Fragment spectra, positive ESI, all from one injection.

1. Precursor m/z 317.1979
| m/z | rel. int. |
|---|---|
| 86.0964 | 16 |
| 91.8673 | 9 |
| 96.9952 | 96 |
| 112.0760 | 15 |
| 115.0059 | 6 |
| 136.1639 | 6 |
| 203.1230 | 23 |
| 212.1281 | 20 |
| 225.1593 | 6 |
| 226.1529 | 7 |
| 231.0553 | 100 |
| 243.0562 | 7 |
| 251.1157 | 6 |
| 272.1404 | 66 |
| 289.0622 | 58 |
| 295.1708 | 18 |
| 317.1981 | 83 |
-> Losses from the precursor: C2H7N to 272.1404. RT 439 s.

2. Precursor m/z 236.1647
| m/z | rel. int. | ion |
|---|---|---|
| 86.0965 | 88 | C5H12N+ (C9H10O2 lost) |
| 96.8560 | 3 |  |
| 100.1120 | 54 | C6H14N+ (C8H8O2 lost) |
| 101.1200 | 7 |  |
| 105.0701 | 6 | C8H9+ (C6H13NO2 lost) |
| 107.0490 | 8 | C7H7O+ (C7H15NO lost) |
| 129.0286 | 3 |  |
| 135.0440 | 41 | C8H7O2+ (C6H15N lost) |
| 166.9463 | 5 |  |
| 177.0548 | 49 |  |
| 183.9121 | 5 |  |
| 184.9559 | 7 |  |
| 194.9403 | 12 |  |
| 201.9227 | 5 |  |
| 203.9384 | 7 |  |
| 212.9507 | 10 |  |
| 213.9228 | 14 |  |
| 217.9558 | 5 |  |
| 225.7717 | 5 |  |
| 236.1647 | 100 | C14H22NO2+ (precursor) |
-> Ion formula probably C14H22NO2+. Confidence 0.51. RT 443 s.
Ranked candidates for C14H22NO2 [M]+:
  (4-carboxyphenyl)methyl-triethylazanium, CC[N+](CC)(CC)Cc1ccc(C(=O)O)cc1: 0.10
  [carboxy(phenyl)methyl]-triethylazanium, CC[N+](CC)(CC)C(C(=O)O)c1ccccc1: 0.07
  not listed: 0.83

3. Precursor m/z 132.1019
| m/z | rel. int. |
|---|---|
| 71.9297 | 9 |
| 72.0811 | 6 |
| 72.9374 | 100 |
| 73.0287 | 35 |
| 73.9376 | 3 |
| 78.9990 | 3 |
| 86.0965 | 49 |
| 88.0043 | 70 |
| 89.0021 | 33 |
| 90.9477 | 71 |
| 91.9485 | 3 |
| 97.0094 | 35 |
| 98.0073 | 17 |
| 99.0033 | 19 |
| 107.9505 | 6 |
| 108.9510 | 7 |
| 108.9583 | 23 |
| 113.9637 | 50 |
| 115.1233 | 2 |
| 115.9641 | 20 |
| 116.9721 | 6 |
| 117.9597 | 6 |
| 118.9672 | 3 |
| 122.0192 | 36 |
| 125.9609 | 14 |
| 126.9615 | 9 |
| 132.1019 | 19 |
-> Ion formula C6H14NO2+; adduct and structure open. Much of the strong signal is not assigned to this ion. RT 413 s.

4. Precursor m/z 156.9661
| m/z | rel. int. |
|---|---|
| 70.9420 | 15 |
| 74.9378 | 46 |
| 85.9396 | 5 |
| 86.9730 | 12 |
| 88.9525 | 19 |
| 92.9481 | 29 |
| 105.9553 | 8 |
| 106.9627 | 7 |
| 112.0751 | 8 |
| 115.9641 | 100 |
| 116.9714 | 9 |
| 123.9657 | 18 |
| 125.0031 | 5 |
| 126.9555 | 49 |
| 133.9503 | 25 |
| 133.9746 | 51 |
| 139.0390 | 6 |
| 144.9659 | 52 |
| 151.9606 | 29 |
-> Likely inorganic or metal-containing ion. Confidence 0.80. RT 418 s.

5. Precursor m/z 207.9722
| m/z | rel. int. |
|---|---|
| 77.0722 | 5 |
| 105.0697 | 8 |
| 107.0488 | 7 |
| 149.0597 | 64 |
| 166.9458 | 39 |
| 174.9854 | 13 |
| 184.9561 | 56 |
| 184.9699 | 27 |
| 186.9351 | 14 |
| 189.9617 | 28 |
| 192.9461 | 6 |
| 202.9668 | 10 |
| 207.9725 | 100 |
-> Likely inorganic or metal-containing ion. Confidence 0.80. RT 421 s.

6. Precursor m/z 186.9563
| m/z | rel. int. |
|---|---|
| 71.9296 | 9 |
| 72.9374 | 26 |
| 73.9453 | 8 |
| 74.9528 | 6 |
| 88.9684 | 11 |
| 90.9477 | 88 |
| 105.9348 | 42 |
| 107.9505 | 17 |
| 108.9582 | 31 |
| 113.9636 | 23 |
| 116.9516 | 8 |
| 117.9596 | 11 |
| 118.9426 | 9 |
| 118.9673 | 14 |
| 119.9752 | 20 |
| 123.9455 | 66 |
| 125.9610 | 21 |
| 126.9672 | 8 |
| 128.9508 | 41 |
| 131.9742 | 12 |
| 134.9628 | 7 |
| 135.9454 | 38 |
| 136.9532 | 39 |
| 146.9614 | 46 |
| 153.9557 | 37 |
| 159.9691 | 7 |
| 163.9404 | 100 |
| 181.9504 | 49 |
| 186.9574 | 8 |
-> Likely inorganic or metal-containing ion. Confidence 0.80. RT 422 s.

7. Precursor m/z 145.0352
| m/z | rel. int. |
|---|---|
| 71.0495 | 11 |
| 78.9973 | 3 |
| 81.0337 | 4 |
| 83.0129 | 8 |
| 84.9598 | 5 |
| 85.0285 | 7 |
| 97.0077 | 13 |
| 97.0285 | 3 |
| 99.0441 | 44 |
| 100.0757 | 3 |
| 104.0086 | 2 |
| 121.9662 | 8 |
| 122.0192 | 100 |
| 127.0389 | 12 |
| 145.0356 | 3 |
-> Unknown. RT 420 s.

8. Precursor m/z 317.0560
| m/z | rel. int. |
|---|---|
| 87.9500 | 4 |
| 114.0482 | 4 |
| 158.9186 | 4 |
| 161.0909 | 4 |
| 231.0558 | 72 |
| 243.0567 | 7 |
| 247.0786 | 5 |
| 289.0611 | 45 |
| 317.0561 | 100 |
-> Losses from the precursor: CO to 289.0611, C3H2O3 to 231.0558. RT 419 s.

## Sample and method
Instrument: Q Exactive
Run type: blank
Method: Q Exactive, Scherzo column
Study: Fungal symbiont annotation validation
Keywords: Fungal symbiont
